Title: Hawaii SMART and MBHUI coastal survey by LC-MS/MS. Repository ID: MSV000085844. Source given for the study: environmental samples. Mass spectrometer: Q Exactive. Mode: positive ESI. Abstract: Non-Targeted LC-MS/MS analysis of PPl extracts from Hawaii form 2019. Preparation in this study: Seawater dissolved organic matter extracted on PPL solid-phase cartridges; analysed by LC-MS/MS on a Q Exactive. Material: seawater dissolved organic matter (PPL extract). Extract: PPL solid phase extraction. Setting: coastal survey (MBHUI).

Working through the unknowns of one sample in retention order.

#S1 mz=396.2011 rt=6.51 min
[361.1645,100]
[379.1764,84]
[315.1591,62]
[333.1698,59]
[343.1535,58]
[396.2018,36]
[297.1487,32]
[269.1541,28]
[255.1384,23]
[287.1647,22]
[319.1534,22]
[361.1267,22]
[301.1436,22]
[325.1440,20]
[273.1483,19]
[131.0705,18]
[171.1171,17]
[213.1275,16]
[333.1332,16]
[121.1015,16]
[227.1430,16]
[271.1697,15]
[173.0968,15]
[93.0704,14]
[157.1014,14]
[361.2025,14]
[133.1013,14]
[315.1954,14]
C20H30NO7+; most likely C20H26O7 as [M+NH4]+. No structure assigned.
Assigned peaks: 93.0704: C7H9+; 121.1015: C9H13+; 131.0705: C6H11O3+; 133.1013: C10H13+; 157.1014: C12H13+; 171.1171: C13H15+; 173.0968: C12H13O+; 213.1275: C15H17O+; 227.1430: C16H19O+; 255.1384: C17H19O2+; 269.1541: C18H21O2+; 271.1697: C18H23O2+; 287.1647: C18H23O3+; 297.1487: C19H21O3+ (loss of CH9NO4); 301.1436: C18H21O4+ (loss of C2H9NO3); 315.1591: C19H23O4+ (loss of CH7NO3); 325.1440: C20H21O4+ (loss of H9NO3); 333.1698: C19H25O5+ (loss of CH5NO2); 379.1764: C20H27O7+ (loss of NH3); 396.2018: C20H30NO7+ precursor

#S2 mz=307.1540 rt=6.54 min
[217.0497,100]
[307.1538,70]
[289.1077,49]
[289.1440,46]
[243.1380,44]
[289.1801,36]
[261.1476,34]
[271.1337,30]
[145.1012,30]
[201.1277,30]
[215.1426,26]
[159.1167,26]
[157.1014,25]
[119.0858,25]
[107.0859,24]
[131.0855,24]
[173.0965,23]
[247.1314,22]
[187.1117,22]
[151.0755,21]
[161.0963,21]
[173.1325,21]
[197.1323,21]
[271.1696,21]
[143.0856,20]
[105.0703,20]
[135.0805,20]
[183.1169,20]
C17H23O5+; most likely C17H22O5 as [M+H]+. No structure assigned.
Candidates for C17H22O5 [M+H]+, with the chance of each: Tenulin, CC1CC2OC(=O)C3(C)C2C(OC3(C)O)C2(C)C(=O)C=CC12 (24%); Arnicolide A, CC(=O)OC1C2C(CC(C)C3C=CC(=O)C31C)OC(=O)C2C (8%); none of these (68%)
Assigned peaks: 105.0703: C8H9+; 107.0859: C8H11+; 119.0858: C9H11+; 131.0855: C10H11+; 135.0805: C9H11O+; 143.0856: C11H11+; 145.1012: C11H13+; 151.0755: C9H11O2+; 157.1014: C12H13+; 159.1167: C12H15+; 161.0963: C11H13O+; 173.0965: C12H13O+; 173.1325: C13H17+; 183.1169: C14H15+; 187.1117: C13H15O+; 197.1323: C15H17+; 201.1277: C14H17O+; 243.1380: C16H19O2+ (loss of CH2O2 + H2O); 271.1337: C17H19O3+ (loss of 2 H2O); 289.1440: C17H21O4+ (loss of H2O); 307.1538: C17H23O5+ precursor

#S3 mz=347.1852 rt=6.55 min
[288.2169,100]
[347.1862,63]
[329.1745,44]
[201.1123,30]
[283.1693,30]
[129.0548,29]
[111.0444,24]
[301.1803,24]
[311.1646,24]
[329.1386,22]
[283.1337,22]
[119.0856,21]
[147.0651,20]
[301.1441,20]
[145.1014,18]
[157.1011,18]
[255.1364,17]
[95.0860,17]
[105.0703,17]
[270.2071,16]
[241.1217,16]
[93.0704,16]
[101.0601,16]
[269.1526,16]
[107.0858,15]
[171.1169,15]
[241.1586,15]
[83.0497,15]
The ion is C20H27O5+.
Assigned peaks: 83.0497: C5H7O+; 93.0704: C7H9+; 95.0860: C7H11+; 101.0601: C5H9O2+; 105.0703: C8H9+; 107.0858: C8H11+; 111.0444: C6H7O2+; 119.0856: C9H11+; 129.0548: C6H9O3+; 145.1014: C11H13+; 147.0651: C6H11O4+; 157.1011: C12H13+; 171.1169: C13H15+; 201.1123: C10H17O4+; 241.1586: C17H21O+; 283.1337: C18H19O3+ (loss of C2H8O2); 283.1693: C19H23O2+ (loss of CH2O2 + H2O); 301.1441: C18H21O4+ (loss of C2H6O); 301.1803: C19H25O3+ (loss of CH2O2); 311.1646: C20H23O3+ (loss of 2 H2O); 347.1862: C20H27O5+ precursor

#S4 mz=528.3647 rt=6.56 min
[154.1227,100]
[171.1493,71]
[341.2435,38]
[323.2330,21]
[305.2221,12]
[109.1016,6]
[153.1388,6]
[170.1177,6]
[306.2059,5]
By mass alone: 171.1493 C9H19N2O+, 170.1177 C9H16NO2+, 154.1227 C9H16NO+, 153.1388 C9H17N2+, 109.1016 C8H13+. Formula: undetermined. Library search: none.

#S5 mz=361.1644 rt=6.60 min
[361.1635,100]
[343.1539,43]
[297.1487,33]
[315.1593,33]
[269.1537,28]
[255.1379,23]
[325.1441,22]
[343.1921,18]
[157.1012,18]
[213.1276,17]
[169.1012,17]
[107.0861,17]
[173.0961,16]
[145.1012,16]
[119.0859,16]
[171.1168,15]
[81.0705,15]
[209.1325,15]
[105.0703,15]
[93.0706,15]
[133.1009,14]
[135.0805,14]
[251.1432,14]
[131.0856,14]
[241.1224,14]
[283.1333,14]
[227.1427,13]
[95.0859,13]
Precursor loses H2O to 343.1539, 2 H2O to 325.1441, CH2O2 to 315.1593, CH2O2 + H2O to 297.1487. By mass alone: 173.0961 C12H13O+, 171.1168 C13H15+, 157.1012 C12H13+, 145.1012 C11H13+, 135.0805 C9H11O+, 131.0856 C10H11+, 119.0859 C9H11+, 107.0861 C8H11+, 105.0703 C8H9+, 95.0859 C7H11+, 93.0706 C7H9+, 81.0705 C6H9+. Formula: undetermined. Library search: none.

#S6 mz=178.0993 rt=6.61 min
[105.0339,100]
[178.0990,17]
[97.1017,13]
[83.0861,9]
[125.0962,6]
[M+H]+ of C8H16ClNO; best candidate, uncertain: 8-chlorooctanamide, NC(=O)CCCCCCCCl.
Candidates for C8H16ClNO [M+H]+, with the chance of each: 8-chlorooctanamide, NC(=O)CCCCCCCCl (57%); none of these (43%)
Assigned peaks: 83.0861: C6H11+ (loss of C2H6ClNO); 97.1017: C7H13+ (loss of CH4ClNO); 178.0990: C8H17ClNO+ precursor

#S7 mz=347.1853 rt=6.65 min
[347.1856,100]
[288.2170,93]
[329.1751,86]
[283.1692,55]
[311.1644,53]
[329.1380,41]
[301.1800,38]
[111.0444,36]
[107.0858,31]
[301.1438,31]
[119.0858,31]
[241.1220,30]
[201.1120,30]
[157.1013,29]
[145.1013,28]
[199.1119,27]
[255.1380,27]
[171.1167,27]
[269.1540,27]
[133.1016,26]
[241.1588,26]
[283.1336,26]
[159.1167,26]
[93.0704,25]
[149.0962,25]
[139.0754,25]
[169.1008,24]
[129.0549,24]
The ion is C20H27O5+.
Assigned peaks: 93.0704: C7H9+; 107.0858: C8H11+; 111.0444: C6H7O2+; 119.0858: C9H11+; 129.0549: C6H9O3+; 133.1016: C10H13+; 139.0754: C8H11O2+; 145.1013: C11H13+; 149.0962: C10H13O+; 157.1013: C12H13+; 159.1167: C12H15+; 169.1008: C13H13+; 171.1167: C13H15+; 199.1119: C14H15O+; 201.1120: C10H17O4+; 241.1588: C17H21O+; 255.1380: C17H19O2+ (loss of C3H8O3); 269.1540: C18H21O2+ (loss of C2H6O3); 283.1336: C18H19O3+ (loss of C2H8O2); 283.1692: C19H23O2+ (loss of CH2O2 + H2O); 301.1438: C18H21O4+ (loss of C2H6O); 301.1800: C19H25O3+ (loss of CH2O2); 311.1644: C20H23O3+ (loss of 2 H2O); 329.1751: C20H25O4+ (loss of H2O); 347.1856: C20H27O5+ precursor

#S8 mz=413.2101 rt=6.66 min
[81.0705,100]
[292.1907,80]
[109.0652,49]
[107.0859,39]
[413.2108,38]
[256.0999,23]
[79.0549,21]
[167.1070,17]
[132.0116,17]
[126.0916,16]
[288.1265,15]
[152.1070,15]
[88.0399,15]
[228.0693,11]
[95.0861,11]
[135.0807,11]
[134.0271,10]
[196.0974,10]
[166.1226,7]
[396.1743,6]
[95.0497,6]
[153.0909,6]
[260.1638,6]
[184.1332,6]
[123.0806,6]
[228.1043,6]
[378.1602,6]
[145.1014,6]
By mass alone: 152.1070 C9H14NO+, 145.1014 C11H13+, 135.0807 C9H11O+, 126.0916 C7H12NO+, 123.0806 C8H11O+, 109.0652 C7H9O+, 107.0859 C8H11+, 95.0861 C7H11+, 95.0497 C6H7O+, 88.0399 C3H6NO2+, 81.0705 C6H9+, 79.0549 C6H7+. Candidate ion formulas, none certain: C20H33N2O5S+, score 0.35. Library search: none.

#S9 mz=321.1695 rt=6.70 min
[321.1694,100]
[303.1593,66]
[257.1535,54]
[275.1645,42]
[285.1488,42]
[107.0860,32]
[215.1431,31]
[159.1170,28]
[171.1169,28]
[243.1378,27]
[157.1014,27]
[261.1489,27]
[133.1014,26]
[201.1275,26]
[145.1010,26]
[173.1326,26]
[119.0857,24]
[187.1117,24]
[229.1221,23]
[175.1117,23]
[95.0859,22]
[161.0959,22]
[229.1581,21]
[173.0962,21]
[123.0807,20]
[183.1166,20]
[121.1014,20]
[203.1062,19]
C18H25O5+; most likely C18H24O5 as [M+H]+. No structure assigned.
Assigned peaks: 95.0859: C7H11+; 107.0860: C8H11+; 119.0857: C9H11+; 121.1014: C9H13+; 123.0807: C8H11O+; 133.1014: C10H13+; 145.1010: C11H13+; 157.1014: C12H13+; 159.1170: C12H15+; 161.0959: C11H13O+; 171.1169: C13H15+; 173.0962: C12H13O+; 173.1326: C13H17+; 175.1117: C12H15O+; 183.1166: C14H15+; 187.1117: C13H15O+; 201.1275: C14H17O+; 215.1431: C15H19O+; 229.1221: C15H17O2+ (loss of C3H8O3); 243.1378: C16H19O2+ (loss of C2H6O3); 257.1535: C17H21O2+ (loss of CH2O2 + H2O); 261.1489: C16H21O3+ (loss of C2H4O2); 275.1645: C17H23O3+ (loss of CH2O2); 285.1488: C18H21O3+ (loss of 2 H2O); 303.1593: C18H23O4+ (loss of H2O); 321.1694: C18H25O5+ precursor

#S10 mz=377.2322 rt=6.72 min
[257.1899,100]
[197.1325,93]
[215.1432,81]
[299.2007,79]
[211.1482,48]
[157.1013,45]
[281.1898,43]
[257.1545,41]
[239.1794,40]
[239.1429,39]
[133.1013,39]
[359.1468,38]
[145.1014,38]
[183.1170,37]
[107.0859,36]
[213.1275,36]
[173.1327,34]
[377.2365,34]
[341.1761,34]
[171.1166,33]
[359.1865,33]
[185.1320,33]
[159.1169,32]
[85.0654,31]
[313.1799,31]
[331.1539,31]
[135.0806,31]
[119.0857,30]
C22H33O5+; most likely C22H32O5 as [M+H]+. No structure assigned.
Assigned peaks: 85.0654: C5H9O+; 107.0859: C8H11+; 119.0857: C9H11+; 133.1013: C10H13+; 135.0806: C9H11O+; 145.1014: C11H13+; 157.1013: C12H13+; 159.1169: C12H15+; 171.1166: C13H15+; 173.1327: C13H17+; 183.1170: C14H15+; 197.1325: C15H17+; 211.1482: C16H19+; 213.1275: C15H17O+; 215.1432: C15H19O+; 239.1794: C18H23+; 257.1545: C17H21O2+; 257.1899: C18H25O+; 299.2007: C20H27O2+ (loss of C2H6O3); 313.1799: C20H25O3+ (loss of C2H8O2); 377.2365: C22H33O5+ precursor

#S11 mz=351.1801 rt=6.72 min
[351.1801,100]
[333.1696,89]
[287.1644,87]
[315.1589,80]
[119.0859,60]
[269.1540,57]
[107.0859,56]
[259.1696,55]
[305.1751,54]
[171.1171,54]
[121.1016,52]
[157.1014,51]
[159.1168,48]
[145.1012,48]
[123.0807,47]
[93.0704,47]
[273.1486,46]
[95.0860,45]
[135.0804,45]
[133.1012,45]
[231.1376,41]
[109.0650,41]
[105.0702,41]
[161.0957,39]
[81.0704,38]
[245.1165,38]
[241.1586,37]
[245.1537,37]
C19H27O6+; most likely C19H26O6 as [M+H]+. No structure assigned.
Assigned peaks: 81.0704: C6H9+; 93.0704: C7H9+; 95.0860: C7H11+; 105.0702: C8H9+; 107.0859: C8H11+; 109.0650: C7H9O+; 119.0859: C9H11+; 121.1016: C9H13+; 123.0807: C8H11O+; 133.1012: C10H13+; 135.0804: C9H11O+; 145.1012: C11H13+; 157.1014: C12H13+; 159.1168: C12H15+; 161.0957: C11H13O+; 171.1171: C13H15+; 241.1586: C17H21O+; 245.1537: C16H21O2+; 259.1696: C17H23O2+ (loss of C2H4O4); 269.1540: C18H21O2+ (loss of CH6O4); 273.1486: C17H21O3+ (loss of C2H6O3); 287.1644: C18H23O3+ (loss of CH2O2 + H2O); 305.1751: C18H25O4+ (loss of CH2O2); 351.1801: C19H27O6+ precursor

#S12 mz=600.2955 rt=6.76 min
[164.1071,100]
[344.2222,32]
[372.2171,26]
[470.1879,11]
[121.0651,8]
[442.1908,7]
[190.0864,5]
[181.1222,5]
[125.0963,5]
Ion formula probably C28H46N3O9S+.
Assigned peaks: 121.0651: C8H9O+; 125.0963: C8H13O+; 164.1071: C10H14NO+; 181.1222: C11H17O2+; 190.0864: C11H12NO2+; 344.2222: C21H30NO3+; 442.1908: C21H32NO7S+; 470.1879: C25H30N2O5S+•

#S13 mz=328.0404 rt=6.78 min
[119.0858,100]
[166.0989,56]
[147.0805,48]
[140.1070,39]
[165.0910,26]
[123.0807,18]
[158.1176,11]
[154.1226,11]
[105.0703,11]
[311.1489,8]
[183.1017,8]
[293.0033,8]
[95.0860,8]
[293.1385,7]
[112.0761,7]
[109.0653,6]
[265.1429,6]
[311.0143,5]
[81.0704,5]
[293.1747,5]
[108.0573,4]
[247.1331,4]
By mass alone: 123.0807 C8H11O+, 119.0858 C9H11+, 112.0761 C6H10NO+, 109.0653 C7H9O+, 105.0703 C8H9+, 95.0860 C7H11+. Candidate ion formulas, none certain: C14H15ClNO4S+, score 0.13. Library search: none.

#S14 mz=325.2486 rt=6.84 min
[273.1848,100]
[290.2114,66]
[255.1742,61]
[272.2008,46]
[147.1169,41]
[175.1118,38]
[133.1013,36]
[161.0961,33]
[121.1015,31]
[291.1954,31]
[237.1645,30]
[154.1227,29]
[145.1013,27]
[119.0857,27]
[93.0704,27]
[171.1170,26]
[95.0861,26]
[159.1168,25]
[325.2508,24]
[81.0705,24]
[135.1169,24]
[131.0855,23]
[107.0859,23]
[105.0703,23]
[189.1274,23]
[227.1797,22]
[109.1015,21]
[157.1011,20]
Ion formula probably C18H33N2O3+. This spectrum alone may not be enough to confirm it.
Assigned peaks: 81.0705: C6H9+; 93.0704: C7H9+; 95.0861: C7H11+; 105.0703: C8H9+; 107.0859: C8H11+; 109.1015: C8H13+; 119.0857: C9H11+; 121.1015: C9H13+; 131.0855: C10H11+; 133.1013: C10H13+; 135.1169: C10H15+; 145.1013: C11H13+; 147.1169: C11H15+; 154.1227: C9H16NO+; 157.1011: C12H13+; 159.1168: C12H15+; 161.0961: C11H13O+; 171.1170: C13H15+; 175.1118: C12H15O+; 227.1797: C17H23+ (loss of CH10N2O3); 272.2008: C18H26NO+ (loss of 2 H2O + NH3); 290.2114: C18H28NO2+ (loss of H2O + NH3); 325.2508: C18H33N2O3+ precursor

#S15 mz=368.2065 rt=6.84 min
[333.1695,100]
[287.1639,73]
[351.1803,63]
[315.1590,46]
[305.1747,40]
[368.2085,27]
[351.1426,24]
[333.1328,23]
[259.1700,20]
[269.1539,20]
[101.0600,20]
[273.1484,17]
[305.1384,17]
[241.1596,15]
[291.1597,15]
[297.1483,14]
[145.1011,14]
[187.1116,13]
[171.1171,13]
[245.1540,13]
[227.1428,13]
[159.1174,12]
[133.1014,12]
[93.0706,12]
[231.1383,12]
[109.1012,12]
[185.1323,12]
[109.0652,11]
C19H30NO6+; most likely C19H26O6 as [M+NH4]+. No structure assigned.
Assigned peaks: 93.0706: C7H9+; 101.0600: C5H9O2+; 109.0652: C7H9O+; 109.1012: C8H13+; 133.1014: C10H13+; 145.1011: C11H13+; 159.1174: C12H15+; 171.1171: C13H15+; 185.1323: C14H17+; 187.1116: C13H15O+; 227.1428: C16H19O+; 231.1383: C15H19O2+; 241.1596: C17H21O+; 245.1540: C16H21O2+; 259.1700: C17H23O2+; 269.1539: C18H21O2+ (loss of CH9NO4); 273.1484: C17H21O3+ (loss of C2H9NO3); 291.1597: C17H23O4+ (loss of C2H7NO2); 305.1384: C17H21O5+ (loss of C2H9NO); 351.1803: C19H27O6+ (loss of NH3); 368.2085: C19H30NO6+ precursor

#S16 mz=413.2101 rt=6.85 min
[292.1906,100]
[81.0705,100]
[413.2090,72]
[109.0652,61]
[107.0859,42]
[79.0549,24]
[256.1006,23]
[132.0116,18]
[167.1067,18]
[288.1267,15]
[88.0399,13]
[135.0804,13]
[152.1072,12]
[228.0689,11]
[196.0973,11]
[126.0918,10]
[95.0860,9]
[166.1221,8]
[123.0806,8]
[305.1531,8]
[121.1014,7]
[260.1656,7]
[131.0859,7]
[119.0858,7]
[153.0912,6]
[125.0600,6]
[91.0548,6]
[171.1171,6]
By mass alone: 171.1171 C13H15+, 152.1072 C9H14NO+, 131.0859 C10H11+, 126.0918 C7H12NO+, 125.0600 C7H9O2+, 123.0806 C8H11O+, 121.1014 C9H13+, 119.0858 C9H11+, 109.0652 C7H9O+, 107.0859 C8H11+, 95.0860 C7H11+, 91.0548 C7H7+, 88.0399 C3H6NO2+, 81.0705 C6H9+, 79.0549 C6H7+. Formula: undetermined. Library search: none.

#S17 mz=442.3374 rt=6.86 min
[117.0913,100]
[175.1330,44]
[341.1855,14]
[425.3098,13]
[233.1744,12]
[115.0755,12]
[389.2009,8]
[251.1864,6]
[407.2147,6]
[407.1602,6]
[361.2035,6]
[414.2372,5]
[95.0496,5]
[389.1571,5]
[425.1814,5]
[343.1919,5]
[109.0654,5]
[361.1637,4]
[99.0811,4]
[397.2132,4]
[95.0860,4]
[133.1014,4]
Likely PPG (7), CC(O)COC(C)COC(C)COC(C)COC(C)COC(C)COC(C)CO (C21H44O8, [M+NH4]+). Likely class: Organooxygen compounds.
Candidates for C21H44O8 [M+NH4]+, with the chance of each: PPG (7), CC(O)COC(C)COC(C)COC(C)COC(C)COC(C)COC(C)CO (71%); CC(O)COCC(C)OCC(C)OCC(C)OCC(C)OCC(C)OCC(C)O (4%); none of these (25%)
Assigned peaks: 95.0496: C6H7O+; 95.0860: C7H11+; 99.0811: C6H11O+; 109.0654: C7H9O+; 115.0755: C6H11O2+; 117.0913: C6H13O2+; 133.1014: C10H13+; 175.1330: C9H19O3+; 251.1864: C12H27O5+

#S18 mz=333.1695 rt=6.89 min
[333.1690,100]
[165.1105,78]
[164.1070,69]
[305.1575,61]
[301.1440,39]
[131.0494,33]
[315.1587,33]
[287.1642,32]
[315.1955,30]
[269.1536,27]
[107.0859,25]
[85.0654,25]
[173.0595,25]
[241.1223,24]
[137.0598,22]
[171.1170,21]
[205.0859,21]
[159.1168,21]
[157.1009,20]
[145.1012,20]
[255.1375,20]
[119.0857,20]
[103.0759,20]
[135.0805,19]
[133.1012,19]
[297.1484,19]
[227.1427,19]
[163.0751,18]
The ion is C19H25O5+.
Assigned peaks: 85.0654: C5H9O+; 103.0759: C5H11O2+; 107.0859: C8H11+; 119.0857: C9H11+; 131.0494: C9H7O+; 133.1012: C10H13+; 135.0805: C9H11O+; 137.0598: C8H9O2+; 145.1012: C11H13+; 157.1009: C12H13+; 159.1168: C12H15+; 163.0751: C10H11O2+; 171.1170: C13H15+; 173.0595: C11H9O2+; 205.0859: C12H13O3+; 241.1223: C16H17O2+ (loss of C3H8O3); 269.1536: C18H21O2+ (loss of CH2O2 + H2O); 287.1642: C18H23O3+ (loss of CH2O2); 297.1484: C19H21O3+ (loss of 2 H2O); 301.1440: C18H21O4+ (loss of CH4O); 333.1690: C19H25O5+ precursor

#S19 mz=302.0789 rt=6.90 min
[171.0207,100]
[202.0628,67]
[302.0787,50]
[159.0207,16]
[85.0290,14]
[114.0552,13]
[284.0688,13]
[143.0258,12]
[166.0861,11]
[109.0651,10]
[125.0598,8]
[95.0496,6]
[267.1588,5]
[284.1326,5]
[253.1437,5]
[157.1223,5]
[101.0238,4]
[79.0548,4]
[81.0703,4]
Ion formula probably C13H17ClNO5+.
Assigned peaks: 79.0548: C6H7+; 81.0703: C6H9+; 85.0290: C4H5O2+; 95.0496: C6H7O+; 101.0238: C4H5O3+; 109.0651: C7H9O+; 114.0552: C5H8NO2+; 125.0598: C7H9O2+; 143.0258: C7H8ClO+; 159.0207: C7H8ClO2+; 166.0861: C9H12NO2+; 171.0207: C8H8ClO2+; 202.0628: C9H13ClNO2+; 284.0688: C13H15ClNO4+ (loss of H2O); 302.0787: C13H17ClNO5+ precursor
